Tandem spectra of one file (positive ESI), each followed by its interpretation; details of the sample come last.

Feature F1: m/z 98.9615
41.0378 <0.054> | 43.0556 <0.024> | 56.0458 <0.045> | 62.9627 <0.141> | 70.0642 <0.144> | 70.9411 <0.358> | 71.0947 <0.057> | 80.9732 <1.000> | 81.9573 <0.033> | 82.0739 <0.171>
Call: Reads as inorganic or metal-containing ion. Estimated probability 0.80.

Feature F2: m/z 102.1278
41.0397 <0.166> | 44.0492 <0.080> C2H6N+ (C4H10 lost) | 46.0285 <0.028> | 46.0653 <0.377> C2H8N+ (C4H8 lost) | 57.0697 <0.098> C4H9+ (C2H7N lost) | 58.0652 <1.000> C3H8N+ (C3H8 lost) | 72.0810 <0.237> C4H10N+ (C2H6 lost) | 72.9368 <0.022> | 74.0963 <0.329> C4H12N+ (C2H4 lost) | 102.1278 <0.464> C6H16N+ precursor
Call: [M+H]+ of C6H15N, probably Triethylamine, CCN(CC)CC. Estimated probability 0.80.
Ranked candidates for C6H15N [M+H]+: Triethylamine, CCN(CC)CC (80%); other (20%)

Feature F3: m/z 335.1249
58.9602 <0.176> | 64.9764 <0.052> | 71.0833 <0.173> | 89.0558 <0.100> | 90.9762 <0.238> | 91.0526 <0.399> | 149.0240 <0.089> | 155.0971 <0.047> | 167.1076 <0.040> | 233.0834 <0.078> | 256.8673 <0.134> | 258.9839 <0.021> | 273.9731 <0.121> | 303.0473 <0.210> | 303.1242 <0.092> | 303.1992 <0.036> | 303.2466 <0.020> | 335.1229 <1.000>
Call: [M+Na]+ of C19H20O4; probably Benzyl butyl phthalate, CCCCOC(=O)c1ccccc1C(=O)OCc1ccccc1 or a near isomer.

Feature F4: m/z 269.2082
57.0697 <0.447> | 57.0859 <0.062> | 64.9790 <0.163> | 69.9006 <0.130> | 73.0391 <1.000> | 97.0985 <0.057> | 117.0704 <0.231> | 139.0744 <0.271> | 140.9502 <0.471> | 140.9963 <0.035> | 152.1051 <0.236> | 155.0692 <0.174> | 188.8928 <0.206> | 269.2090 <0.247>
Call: Small ions: 57.0697 C4H9+.

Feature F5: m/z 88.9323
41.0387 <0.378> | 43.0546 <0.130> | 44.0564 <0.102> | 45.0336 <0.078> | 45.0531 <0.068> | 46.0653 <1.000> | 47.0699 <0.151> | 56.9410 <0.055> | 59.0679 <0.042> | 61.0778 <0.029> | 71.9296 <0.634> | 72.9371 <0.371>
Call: Likely iron adduct ion: FeHO2+. Estimated probability 0.97.

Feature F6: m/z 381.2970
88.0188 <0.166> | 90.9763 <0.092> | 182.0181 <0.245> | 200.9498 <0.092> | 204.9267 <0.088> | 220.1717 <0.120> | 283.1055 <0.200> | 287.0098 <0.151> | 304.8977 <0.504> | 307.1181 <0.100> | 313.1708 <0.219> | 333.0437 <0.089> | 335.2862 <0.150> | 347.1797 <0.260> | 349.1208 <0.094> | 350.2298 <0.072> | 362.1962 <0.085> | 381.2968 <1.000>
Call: No annotation.

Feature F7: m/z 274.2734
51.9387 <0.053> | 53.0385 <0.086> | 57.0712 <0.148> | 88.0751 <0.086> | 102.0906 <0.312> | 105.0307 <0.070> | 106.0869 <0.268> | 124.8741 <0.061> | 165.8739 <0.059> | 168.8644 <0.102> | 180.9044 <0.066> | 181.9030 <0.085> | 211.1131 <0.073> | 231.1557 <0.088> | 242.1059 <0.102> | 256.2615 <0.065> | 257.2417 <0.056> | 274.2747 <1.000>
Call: [M+H]+ of C16H35NO2; a weak lead is Lauryldiethanolamine, CCCCCCCCCCCCN(CCO)CCO or something close to it.

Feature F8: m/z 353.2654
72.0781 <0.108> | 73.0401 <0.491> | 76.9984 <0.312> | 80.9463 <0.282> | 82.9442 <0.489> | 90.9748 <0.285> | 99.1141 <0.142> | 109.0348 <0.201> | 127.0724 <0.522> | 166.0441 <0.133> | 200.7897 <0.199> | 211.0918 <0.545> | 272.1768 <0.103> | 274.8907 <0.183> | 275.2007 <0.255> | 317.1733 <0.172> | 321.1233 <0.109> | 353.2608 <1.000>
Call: Small ions: 73.0401 C2H5N2O+.

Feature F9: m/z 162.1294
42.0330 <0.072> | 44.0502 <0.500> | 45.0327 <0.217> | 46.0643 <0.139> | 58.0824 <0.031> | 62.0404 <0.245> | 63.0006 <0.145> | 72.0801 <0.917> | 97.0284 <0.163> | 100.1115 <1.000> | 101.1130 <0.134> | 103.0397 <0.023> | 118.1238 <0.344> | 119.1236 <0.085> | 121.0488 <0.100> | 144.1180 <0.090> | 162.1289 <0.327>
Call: Small ions: 100.1115 C6H14N+, 72.0801 C4H10N+, 46.0643 C2H8N+, 44.0502 C2H6N+.

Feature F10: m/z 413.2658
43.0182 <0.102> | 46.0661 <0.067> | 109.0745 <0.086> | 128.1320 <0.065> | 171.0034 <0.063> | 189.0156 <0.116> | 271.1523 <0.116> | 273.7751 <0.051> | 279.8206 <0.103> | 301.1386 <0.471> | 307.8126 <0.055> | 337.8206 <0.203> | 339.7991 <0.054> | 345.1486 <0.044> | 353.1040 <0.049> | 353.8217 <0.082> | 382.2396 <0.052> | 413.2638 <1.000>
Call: [M+Na]+ of C24H38O4; a weak lead is Dioctyl Phthalate, CCCCCCCCOC(=O)c1ccccc1C(=O)OCCCCCCCC or something close to it.

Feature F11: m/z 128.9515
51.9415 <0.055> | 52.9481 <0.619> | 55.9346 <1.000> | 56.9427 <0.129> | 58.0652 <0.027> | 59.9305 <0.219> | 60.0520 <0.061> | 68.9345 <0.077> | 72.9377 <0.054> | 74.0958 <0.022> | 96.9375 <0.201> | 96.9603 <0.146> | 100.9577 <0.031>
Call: Reads as inorganic or metal-containing ion. Estimated probability 0.80.

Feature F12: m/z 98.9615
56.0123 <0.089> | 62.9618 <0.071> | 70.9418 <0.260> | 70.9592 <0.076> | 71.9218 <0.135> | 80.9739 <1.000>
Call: Reads as inorganic or metal-containing ion. Estimated probability 0.80.

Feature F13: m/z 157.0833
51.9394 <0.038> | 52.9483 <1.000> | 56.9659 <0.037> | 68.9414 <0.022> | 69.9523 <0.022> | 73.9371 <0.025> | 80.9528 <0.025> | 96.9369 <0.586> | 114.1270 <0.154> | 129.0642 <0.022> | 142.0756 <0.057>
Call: Reads as inorganic or metal-containing ion. Estimated probability 0.80.

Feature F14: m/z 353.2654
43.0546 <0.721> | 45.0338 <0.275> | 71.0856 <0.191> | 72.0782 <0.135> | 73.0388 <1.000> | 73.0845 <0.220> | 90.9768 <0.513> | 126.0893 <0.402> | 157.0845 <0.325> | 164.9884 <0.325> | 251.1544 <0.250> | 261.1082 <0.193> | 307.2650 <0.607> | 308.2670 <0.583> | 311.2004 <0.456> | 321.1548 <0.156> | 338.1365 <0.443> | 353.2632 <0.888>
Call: Small ions: 73.0388 C2H5N2O+, 71.0856 C5H11+, 45.0338 C2H5O+, 43.0546 C3H7+.

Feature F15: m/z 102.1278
41.0387 <0.032> | 44.0504 <0.080> | 46.0291 <0.042> | 46.0655 <0.518> C2H8N+ (C4H8 lost) | 55.9559 <0.028> | 57.0700 <0.100> C4H9+ (C2H7N lost) | 58.0652 <1.000> C3H8N+ (C3H8 lost) | 60.0345 <0.049> | 72.0806 <0.053> C4H10N+ (C2H6 lost) | 74.0965 <0.380> C4H12N+ (C2H4 lost) | 83.9287 <0.021> | 102.1275 <0.483> C6H16N+ precursor
Call: [M+H]+ of C6H15N, probably Triethylamine, CCN(CC)CC. Class: Organonitrogen compounds. Estimated probability 0.80.
Ranked candidates for C6H15N [M+H]+: Triethylamine, CCN(CC)CC (80%); other (20%)

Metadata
Sample origin: Homo sapiens
MS platform: 6545 Q-TOF LC/MS
Study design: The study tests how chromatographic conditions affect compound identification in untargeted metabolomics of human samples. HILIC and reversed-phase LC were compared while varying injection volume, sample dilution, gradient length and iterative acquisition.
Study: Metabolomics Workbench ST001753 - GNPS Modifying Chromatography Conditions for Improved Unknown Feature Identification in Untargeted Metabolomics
